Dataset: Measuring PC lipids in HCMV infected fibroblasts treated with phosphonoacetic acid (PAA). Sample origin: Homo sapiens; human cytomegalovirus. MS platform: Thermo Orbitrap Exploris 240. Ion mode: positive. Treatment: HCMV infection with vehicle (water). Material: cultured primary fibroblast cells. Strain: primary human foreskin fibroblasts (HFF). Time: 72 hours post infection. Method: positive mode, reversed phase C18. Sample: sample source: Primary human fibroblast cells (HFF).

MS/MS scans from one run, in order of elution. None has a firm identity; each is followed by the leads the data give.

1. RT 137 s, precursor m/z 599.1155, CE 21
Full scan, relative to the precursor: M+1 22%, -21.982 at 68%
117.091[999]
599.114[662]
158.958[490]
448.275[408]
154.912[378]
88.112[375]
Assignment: Ion formula probably C30H24NaO12+. Another ion of the same compound would help confirm this.

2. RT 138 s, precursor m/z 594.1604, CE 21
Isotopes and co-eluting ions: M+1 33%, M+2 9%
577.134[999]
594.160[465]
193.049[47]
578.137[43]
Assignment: Ion formula probably C30H28NO12+. Estimated probability 0.72.
Peaks:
594.160: C30H28NO12+ precursor
577.134: C30H25O12+
193.049: C10H9O4+

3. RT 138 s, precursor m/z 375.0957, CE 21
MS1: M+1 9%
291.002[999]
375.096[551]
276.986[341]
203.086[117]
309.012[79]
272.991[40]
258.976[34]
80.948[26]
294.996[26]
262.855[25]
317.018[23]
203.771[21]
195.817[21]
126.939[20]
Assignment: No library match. Ranked ion formulas (unconfirmed): C21H18ClF2O2+ 0.26; C20H24BrO2+ 0.19.

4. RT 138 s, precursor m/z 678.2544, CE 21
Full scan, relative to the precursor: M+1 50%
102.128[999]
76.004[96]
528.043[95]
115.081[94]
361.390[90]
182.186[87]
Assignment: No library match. Ranked ion formulas (unconfirmed): C36H40NO12+ 0.08.

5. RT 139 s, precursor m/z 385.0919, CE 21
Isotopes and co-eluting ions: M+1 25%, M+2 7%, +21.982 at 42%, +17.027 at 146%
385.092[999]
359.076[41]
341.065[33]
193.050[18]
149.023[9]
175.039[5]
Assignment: Ion formula probably C20H17O8+. Estimated probability 0.87.
Peaks:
385.092: C20H17O8+ precursor
359.076: C18H15O8+
341.065: C18H13O7+
193.050: C10H9O4+
175.039: C10H7O3+
149.023: C8H5O3+

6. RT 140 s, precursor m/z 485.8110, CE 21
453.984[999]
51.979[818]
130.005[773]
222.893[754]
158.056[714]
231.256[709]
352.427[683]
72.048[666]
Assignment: Reads as inorganic or metal-containing ion. A better scan would help confirm this. Estimated probability 0.78. The spectrum may be mixed.

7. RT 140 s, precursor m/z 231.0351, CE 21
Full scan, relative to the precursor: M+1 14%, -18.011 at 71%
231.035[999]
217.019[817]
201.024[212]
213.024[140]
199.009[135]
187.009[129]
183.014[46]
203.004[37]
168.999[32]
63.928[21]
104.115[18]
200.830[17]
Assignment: Reads as metal adduct ion. Estimated probability 0.51.

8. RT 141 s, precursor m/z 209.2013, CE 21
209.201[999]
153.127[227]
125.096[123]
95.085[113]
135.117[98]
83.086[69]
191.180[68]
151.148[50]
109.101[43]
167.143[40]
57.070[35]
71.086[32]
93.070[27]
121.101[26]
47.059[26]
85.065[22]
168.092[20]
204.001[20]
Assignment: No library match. Formula: undetermined. The spectrum may be mixed.

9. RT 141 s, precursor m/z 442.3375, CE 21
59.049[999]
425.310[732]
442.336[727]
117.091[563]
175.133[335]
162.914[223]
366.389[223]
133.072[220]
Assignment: [M+NH4]+ of C21H44O8, probably PPG (7), CC(O)COC(C)COC(C)COC(C)COC(C)COC(C)COC(C)CO. Likely class: Organooxygen compounds. Estimated probability 0.81.
Peaks:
442.336: C21H48NO8+ precursor
425.310: C21H45O8+
175.133: C9H19O3+
117.091: C6H13O2+
59.049: C3H7O+
Possible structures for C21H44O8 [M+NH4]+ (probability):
PPG (7), CC(O)COC(C)COC(C)COC(C)COC(C)COC(C)COC(C)CO: 0.81
CC(O)COCC(C)OCC(C)OCC(C)OCC(C)OCC(C)OCC(C)O: 0.03
something else: 0.16

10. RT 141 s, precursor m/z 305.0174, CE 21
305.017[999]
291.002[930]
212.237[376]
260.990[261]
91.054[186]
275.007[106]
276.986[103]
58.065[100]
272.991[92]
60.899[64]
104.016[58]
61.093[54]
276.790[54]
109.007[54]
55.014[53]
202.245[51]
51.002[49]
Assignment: Reads as metal adduct ion. A better scan would help confirm this. Estimated probability 0.81. The spectrum may be mixed.

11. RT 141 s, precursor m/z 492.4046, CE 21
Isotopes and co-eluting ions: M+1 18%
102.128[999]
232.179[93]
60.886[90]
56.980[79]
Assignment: Ion formula probably C30H54NO4+. A better scan would help confirm this. Estimated probability 0.72.
Peaks:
102.128: C6H16N+

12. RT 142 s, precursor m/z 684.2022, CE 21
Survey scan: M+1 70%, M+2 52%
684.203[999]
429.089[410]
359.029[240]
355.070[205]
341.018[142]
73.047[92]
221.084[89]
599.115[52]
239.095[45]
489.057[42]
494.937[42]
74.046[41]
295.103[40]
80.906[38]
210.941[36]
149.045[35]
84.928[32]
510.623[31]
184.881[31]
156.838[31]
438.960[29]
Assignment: Reads as siloxane background ion. Estimated probability 0.95.

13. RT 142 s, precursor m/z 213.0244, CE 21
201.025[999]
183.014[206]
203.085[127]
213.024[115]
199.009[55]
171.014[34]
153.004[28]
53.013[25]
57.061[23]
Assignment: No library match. Ranked ion formulas (unconfirmed): C9H10ClN2S+ 0.21. Precursor loses CH2O to 183.014.

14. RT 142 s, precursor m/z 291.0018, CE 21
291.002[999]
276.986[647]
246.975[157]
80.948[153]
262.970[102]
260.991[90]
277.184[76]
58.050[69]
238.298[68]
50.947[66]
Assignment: Reads as inorganic or metal-containing ion. Estimated probability 0.80.

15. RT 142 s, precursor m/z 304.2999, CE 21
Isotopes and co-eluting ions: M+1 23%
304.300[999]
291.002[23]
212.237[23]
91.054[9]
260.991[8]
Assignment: Composition C21H38N+; not identified further. Likely class: Benzene and substituted derivatives. Estimated probability 1.00.
Peaks:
304.300: C21H38N+ precursor
212.237: C14H30N+
91.054: C7H7+
